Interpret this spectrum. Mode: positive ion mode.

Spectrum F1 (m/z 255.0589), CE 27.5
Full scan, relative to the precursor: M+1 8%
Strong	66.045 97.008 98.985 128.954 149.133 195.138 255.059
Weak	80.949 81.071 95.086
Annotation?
Unknown. Retention time: 3.8 min.

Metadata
Organism or sample type: Homo sapiens
Mass spectrometer: Thermo Q Exactive Orbitrap
Time: day 6
Treatment: adipogenic differentiation cocktail
Strain: TERT-hWA
Material: Adipocyte spheroids
Method: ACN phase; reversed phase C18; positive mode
Extract: ACN phase
Project: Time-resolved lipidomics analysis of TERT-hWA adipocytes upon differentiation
